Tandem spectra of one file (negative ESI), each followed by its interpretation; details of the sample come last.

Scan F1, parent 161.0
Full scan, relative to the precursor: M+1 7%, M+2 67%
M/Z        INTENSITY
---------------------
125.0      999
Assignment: Tentative composition C6H3Cl2O-. Possibly formed in the source. Eluted at 32.7 min. Collision energy 35.

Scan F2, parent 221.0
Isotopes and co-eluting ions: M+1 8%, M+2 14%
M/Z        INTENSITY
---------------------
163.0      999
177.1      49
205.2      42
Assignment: Tentative composition C8H5Cl2O3-. The selected precursor is its M+2 isotope peak. Eluted at 32.8 min. Collision energy 35.

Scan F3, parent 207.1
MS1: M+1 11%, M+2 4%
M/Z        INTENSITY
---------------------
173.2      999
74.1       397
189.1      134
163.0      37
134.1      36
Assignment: Tentative composition C10H11N2OS-. Possibly formed in the source. Eluted at 32.7 min. Collision energy 35.

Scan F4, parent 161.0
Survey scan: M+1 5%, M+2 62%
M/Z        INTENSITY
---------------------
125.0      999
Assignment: The ion is C6H3Cl2O-. Possibly formed in the source. Eluted at 32.6 min. Collision energy 35.

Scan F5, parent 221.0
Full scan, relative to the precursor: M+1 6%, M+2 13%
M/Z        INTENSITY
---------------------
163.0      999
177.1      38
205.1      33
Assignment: The ion is C8H5Cl2O3-. The selected precursor is its M+2 isotope peak. Eluted at 32.6 min. Collision energy 35.

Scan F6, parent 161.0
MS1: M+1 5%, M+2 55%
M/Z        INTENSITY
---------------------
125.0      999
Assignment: Tentative composition C6H3Cl2O-. Possibly formed in the source. Eluted at 32.7 min. Collision energy 35.

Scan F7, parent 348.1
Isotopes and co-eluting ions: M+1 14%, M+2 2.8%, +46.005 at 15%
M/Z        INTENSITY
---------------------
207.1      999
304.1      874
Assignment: [M-H]- of C16H19N3O4S; a weak lead is Ampicillin, CC1(C)SC2C(NC(=O)C(N)c3ccccc3)C(=O)N2C1C(=O)O or something close to it. This scan alone may not settle the call. (p = 0.56). Eluted at 32.7 min. Collision energy 35.
Possible structures for C16H19N3O4S [M-H]- (probability): 56% Ampicillin, CC1(C)SC2C(NC(=O)C(N)c3ccccc3)C(=O)N2C1C(=O)O; 6% CC1(C)SC2CN(NC(=O)Cc3ccccc3)C(=O)N2C1C(=O)O; 6% Penicillin T, CC1(C)SC2C(NC(=O)Cc3ccc(N)cc3)C(=O)N2C1C(=O)O; 4% cephradine, CC1=C(C(=O)O)N2C(=O)C(NC(=O)C(N)C3=CCC=CC3)C2SC1; 28% none of these

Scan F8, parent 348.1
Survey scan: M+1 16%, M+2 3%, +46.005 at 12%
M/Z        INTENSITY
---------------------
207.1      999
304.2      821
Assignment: Tentative composition C16H18N3O4S-. This scan alone may not settle the call. Eluted at 32.7 min. Collision energy 35.

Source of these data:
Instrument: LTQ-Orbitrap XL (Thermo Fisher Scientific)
Run details: a blank or control run
Title: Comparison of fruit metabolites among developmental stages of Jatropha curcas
